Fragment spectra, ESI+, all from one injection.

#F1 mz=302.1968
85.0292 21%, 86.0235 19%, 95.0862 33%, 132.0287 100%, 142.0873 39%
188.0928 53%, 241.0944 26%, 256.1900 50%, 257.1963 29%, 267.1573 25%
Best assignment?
Ion formula C15H28NO5+; adduct and structure open. Retention 3.1 min.

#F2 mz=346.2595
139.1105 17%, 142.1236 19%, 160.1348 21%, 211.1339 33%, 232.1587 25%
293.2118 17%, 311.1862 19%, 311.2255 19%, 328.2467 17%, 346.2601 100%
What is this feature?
Ion formula probably C18H36NO5+. Retention 3.1 min.

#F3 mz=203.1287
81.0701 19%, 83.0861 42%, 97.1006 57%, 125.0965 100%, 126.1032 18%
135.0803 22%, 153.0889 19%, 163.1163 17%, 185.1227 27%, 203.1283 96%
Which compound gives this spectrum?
Ion C10H19O4+, likely [M+H]+ of C10H18O4; structure open. A better scan would help confirm this. (p = 0.91). Retention 3.4 min.
Chance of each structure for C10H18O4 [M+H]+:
  COC(=O)CCCCCCCC(=O)O (0.44)
  Sebacic acid, O=C(O)CCCCCCCCC(=O)O (0.17)
  other (0.39)
Peak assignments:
  81.0701 C6H9+
  83.0861 C6H11+
  97.1006 C7H13+
  125.0965 C8H13O+
  135.0803 C9H11O+
  203.1283 precursor

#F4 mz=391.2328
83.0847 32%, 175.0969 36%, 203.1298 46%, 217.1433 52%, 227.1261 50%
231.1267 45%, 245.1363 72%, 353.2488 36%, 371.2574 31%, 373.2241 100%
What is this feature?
No formula scored well. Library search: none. Retention 3.3 min.

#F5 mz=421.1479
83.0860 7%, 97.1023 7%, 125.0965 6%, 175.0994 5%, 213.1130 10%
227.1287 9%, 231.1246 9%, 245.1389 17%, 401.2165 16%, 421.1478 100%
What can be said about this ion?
Ion C19H26NaO9+, likely [M+Na]+ of C19H26O9; structure open. Another ion of the same compound would help confirm this. (p = 0.83). Retention 3.4 min.
Peak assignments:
  83.0860 C6H11+
  97.1023 C7H13+
  125.0965 C8H13O+
  213.1130 C11H17O4+
  227.1287 C12H19O4+
  245.1389 C12H21O5+
  421.1478 precursor

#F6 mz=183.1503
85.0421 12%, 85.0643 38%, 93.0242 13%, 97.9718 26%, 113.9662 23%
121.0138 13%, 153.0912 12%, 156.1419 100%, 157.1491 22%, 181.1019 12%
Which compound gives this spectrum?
Ion formula C10H19N2O+; adduct and structure open. A better scan would help confirm this. Some main peaks are unassigned, so the spectrum may be mixed. Retention 3.2 min.

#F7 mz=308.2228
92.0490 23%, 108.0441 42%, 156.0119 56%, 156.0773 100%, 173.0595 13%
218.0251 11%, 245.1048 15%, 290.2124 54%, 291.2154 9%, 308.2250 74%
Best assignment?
Losses from the precursor: H2O to 290.2124. Low-mass fragments fit 92.0490 C6H6N+. No formula scored well. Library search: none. Retention 3.2 min.

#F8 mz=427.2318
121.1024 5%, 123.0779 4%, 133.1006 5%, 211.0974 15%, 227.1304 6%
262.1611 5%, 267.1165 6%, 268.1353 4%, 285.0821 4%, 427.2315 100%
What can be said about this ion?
Ion formula C20H36NaO8+; adduct and structure open. Another ion of the same compound would help confirm this. Retention 3.5 min.

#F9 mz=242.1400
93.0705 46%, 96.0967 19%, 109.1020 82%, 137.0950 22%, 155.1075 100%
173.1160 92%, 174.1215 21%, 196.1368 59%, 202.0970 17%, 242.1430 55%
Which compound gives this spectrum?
Low-mass fragments fit 155.1075 C9H15O2+, 109.1020 C8H13+, 93.0705 C7H9+. No formula scored well. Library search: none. Retention 3.4 min.

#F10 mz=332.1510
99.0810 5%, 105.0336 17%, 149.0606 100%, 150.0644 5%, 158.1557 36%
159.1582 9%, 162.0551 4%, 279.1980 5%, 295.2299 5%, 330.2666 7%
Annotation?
Ion formula probably C18H22NO5+. (p = 0.83). Retention 3.3 min.
Peak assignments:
  99.0810 C6H11O+
  105.0336 C7H5O+
  149.0606 C9H9O2+
  162.0551 C9H8NO2+

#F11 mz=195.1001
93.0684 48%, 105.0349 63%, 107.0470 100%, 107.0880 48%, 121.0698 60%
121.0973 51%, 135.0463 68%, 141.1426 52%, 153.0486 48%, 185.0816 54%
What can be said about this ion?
No formula scored well. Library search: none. Retention 3.4 min.

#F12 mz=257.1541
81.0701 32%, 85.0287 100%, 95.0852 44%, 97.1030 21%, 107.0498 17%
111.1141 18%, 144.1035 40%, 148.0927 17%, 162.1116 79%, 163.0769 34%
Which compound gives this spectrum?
Ion formula probably C17H21O2+. A better scan would help confirm this. Retention 3.4 min.

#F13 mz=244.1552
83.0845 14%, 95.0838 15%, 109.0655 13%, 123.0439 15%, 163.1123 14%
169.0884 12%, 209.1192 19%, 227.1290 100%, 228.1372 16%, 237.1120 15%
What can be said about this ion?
Ion formula probably C12H22NO4+. (p = 0.84). Retention 3.3 min.
Peak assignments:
  109.0655 C7H9O+
  123.0439 C7H7O2+
  163.1123 C11H15O+
  227.1290 C12H19O4+

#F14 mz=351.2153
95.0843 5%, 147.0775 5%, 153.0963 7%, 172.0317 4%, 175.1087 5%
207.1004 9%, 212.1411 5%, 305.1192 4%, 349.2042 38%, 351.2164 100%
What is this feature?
Ion formula probably C18H32NaO5+. A better scan would help confirm this. Retention 3.3 min.

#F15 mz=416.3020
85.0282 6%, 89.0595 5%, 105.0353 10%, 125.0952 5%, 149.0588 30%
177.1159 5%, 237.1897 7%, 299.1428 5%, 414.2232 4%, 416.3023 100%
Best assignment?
Ion formula probably C22H42NO6+. A better scan would help confirm this. Retention 3.1 min.

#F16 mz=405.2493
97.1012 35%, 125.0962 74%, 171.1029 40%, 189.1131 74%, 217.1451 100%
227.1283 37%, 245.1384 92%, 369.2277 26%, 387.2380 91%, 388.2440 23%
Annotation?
Ion formula C20H37O8+; adduct and structure open. Class: Fatty Acyls. (p = 1.00). Retention 3.5 min.
Peak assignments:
  97.1012 C7H13+
  125.0962 C8H13O+
  171.1029 C9H15O3+
  189.1131 C9H17O4+
  227.1283 C12H19O4+
  245.1384 C12H21O5+
  369.2277 C20H33O6+
  387.2380 C20H35O7+

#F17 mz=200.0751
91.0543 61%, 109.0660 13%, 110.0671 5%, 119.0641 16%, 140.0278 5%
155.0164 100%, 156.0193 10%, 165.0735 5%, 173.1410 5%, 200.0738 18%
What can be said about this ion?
Ion formula C9H14NO2S+; adduct and structure open. A better scan would help confirm this. (p = 0.98). Retention 3.4 min.
Peak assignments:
  91.0543 C7H7+
  155.0164 C7H7O2S+
  200.0738 precursor

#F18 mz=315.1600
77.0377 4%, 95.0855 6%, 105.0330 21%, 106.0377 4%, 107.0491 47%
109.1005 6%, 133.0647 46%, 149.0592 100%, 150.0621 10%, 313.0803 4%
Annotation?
Likely Platyphyllonol, O=C(CCc1ccc(O)cc1)CC(O)CCc1ccc(O)cc1 or a close isomer (C19H22O4, [M+H]+). (p = 0.79). Retention 3.2 min.
Chance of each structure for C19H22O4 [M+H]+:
  Platyphyllonol, O=C(CCc1ccc(O)cc1)CC(O)CCc1ccc(O)cc1 (0.34)
  other (0.66)
Peak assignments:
  95.0855 C7H11+
  105.0330 C7H5O+
  107.0491 C7H7O+
  109.1005 C8H13+
  133.0647 C9H9O+
  149.0592 C9H9O2+

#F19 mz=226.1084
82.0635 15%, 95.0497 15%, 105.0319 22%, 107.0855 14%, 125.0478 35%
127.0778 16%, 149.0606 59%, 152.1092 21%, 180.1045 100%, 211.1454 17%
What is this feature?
Ion C11H16NO4+, likely [M+H]+ of C11H15NO4; structure open. Retention 3.3 min.

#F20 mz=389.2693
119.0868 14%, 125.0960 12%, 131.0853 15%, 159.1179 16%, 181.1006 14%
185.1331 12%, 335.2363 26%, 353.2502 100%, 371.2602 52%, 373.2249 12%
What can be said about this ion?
Ion formula C24H37O4+; adduct and structure open. Class: Steroids and steroid derivatives. (p = 1.00). Retention 3.3 min.
Chance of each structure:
  3,12-Diketocholanic acid, CC(CCC(=O)O)C1CCC2C3CCC4CC(=O)CCC4(C)C3CC(=O)C12C as [M+H]+ (0.10)
  7-Ketodeoxycholic acid, CC(CCC(=O)O)C1CCC2C3C(=O)CC4CC(O)CCC4(C)C3CC(O)C12C as [M+H-H2O]+ (0.07)
  CC(CCC(=O)O)C1CCC2C3C(O)C(O)C4CC(O)CCC4(C)C3CC(O)C12C as [M+H-2H2O]+ (0.04)
  other (0.79)
Peak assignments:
  119.0868 C9H11+
  125.0960 C8H13O+
  131.0853 C10H11+
  159.1179 C12H15+
  181.1006 C14H13+
  185.1331 C14H17+
  335.2363 C24H31O+
  371.2602 C24H35O3+

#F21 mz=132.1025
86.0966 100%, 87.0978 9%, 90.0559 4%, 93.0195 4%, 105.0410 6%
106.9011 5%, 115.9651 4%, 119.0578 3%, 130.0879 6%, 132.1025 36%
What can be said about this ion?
[M+H]+ of C6H13NO2; a weak lead is Leucine, CC(C)CC(N)C(=O)O or something close to it. A better scan would help confirm this. (p = 0.56). Retention 3.3 min.
Chance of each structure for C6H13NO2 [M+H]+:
  Leucine, CC(C)CC(N)C(=O)O (0.56)
  Isoleucine, CCC(C)C(N)C(=O)O (0.08)
  other (0.36)
Peak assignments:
  86.0966 C5H12N+
  90.0559 C3H8NO2+
  132.1025 precursor

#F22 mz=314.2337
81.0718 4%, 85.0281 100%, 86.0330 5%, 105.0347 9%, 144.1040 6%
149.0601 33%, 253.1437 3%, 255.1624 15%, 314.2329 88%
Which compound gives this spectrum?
Ion formula C17H32NO4+; adduct and structure open. A better scan would help confirm this. (p = 0.97). Retention 3.4 min.
Peak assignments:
  85.0281 C4H5O2+
  105.0347 C7H5O+
  149.0601 C9H9O2+
  314.2329 precursor

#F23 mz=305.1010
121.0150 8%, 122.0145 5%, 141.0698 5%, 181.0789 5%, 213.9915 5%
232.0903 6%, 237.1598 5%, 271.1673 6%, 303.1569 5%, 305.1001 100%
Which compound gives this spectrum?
Ion formula probably C14H18NaO6+. Another ion of the same compound would help confirm this. Retention 3.3 min.

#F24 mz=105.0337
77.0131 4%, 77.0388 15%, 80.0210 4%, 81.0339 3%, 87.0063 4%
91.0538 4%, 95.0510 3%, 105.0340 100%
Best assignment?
Ion formula C7H5O+; adduct and structure open. May be an in-source fragment. Retention 3.1 min.

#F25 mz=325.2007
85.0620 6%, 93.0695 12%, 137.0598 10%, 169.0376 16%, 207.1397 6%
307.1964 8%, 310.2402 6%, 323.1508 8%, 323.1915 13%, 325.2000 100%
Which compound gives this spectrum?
Ion formula probably C18H29O5+. The call may need more than this one scan. Retention 3.0 min.

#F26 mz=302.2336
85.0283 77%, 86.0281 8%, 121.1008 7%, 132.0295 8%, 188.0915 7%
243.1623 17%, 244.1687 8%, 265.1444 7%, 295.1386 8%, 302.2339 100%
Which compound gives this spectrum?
Probably CAR 9:0, C16H31NO4, as [M+H]+. (p = 0.75). Retention 3.3 min.
Peak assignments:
  85.0283 C4H5O2+
  121.1008 C9H13+
  132.0295 C4H6NO4+
  188.0915 C8H14NO4+
  302.2339 precursor

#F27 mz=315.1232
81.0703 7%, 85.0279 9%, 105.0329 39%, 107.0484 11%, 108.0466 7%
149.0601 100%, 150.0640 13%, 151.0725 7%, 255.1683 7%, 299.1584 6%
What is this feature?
Ion C18H19O5+, likely [M+H]+ of C18H18O5; structure open. (p = 0.81). Retention 3.3 min.
Chance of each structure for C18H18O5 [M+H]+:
  Diethylene glycol dibenzoate, O=C(OCCOCCOC(=O)c1ccccc1)c1ccccc1 (0.42)
  other (0.58)
Peak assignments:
  81.0703 C6H9+
  85.0279 C4H5O2+
  105.0329 C7H5O+
  107.0484 C7H7O+
  149.0601 C9H9O2+

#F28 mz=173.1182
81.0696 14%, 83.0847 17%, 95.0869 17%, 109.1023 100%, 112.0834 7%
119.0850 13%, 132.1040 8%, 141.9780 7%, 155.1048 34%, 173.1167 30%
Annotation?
Ion C9H17O3+, likely [M+H]+ of C9H16O3; structure open. (p = 0.86). Retention 3.1 min.
Chance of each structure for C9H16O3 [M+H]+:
  Hexacyclonate, O=C(O)CC1(CO)CCCCC1 (0.21)
  other (0.79)
Peak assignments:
  81.0696 C6H9+
  109.1023 C8H13+
  119.0850 C9H11+
  173.1167 precursor

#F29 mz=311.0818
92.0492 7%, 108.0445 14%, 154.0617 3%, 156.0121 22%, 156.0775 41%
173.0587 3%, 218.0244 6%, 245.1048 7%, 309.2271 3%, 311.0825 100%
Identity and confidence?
Likely Sulfadimethoxine, COc1cc(NS(=O)(=O)c2ccc(N)cc2)nc(OC)n1 (C12H14N4O4S, [M+H]+). (p = 0.79). Retention 3.2 min.
Chance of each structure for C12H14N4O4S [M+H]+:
  Sulfadimethoxine, COc1cc(NS(=O)(=O)c2ccc(N)cc2)nc(OC)n1 (0.79)
  sulphamoprine, COc1cc(OC)nc(NS(=O)(=O)c2ccc(N)cc2)n1 (0.09)
  Sulfadoxine, COc1ncnc(NS(=O)(=O)c2ccc(N)cc2)c1OC (0.05)
  other (0.07)
Peak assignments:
  92.0492 C6H6N+ from *c1ccc(N)cc1
  108.0445 C6H6NO+
  154.0617 C6H8N3O2+ from *Nc1cc(OC)nc(OC)n1
  156.0121 C6H6NO2S+ from *S(=O)(=O)c1ccc(N)cc1
  156.0775 C6H10N3O2+ from *Nc1cc(OC)nc(OC)n1
  218.0244 C6H8N3O4S+ from *S(=O)(=O)Nc1cc(OC)nc(OC)n1
  245.1048 C12H13N4O2+
  311.0825 precursor

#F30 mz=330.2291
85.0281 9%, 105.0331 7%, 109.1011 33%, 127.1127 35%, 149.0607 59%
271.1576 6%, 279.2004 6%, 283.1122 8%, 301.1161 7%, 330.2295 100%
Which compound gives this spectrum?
Ion formula probably C17H32NO5+. (p = 0.60). Retention 3.1 min.
Peak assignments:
  85.0281 C4H5O2+
  105.0331 C7H5O+
  109.1011 C8H13+
  127.1127 C8H15O+
  149.0607 C9H9O2+
  330.2295 precursor

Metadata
Organism or sample type: Homo sapiens
Acquired on: maXis
Preparation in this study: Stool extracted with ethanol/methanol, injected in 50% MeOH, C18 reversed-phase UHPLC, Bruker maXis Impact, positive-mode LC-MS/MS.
Recent antibiotic use: <6 months
Clinical group: rotavirus vaccine responder
Extract: ethanol extraction
Material: stool
Dataset: CMI - UVA Fecal Metabolomics 10.11.2018
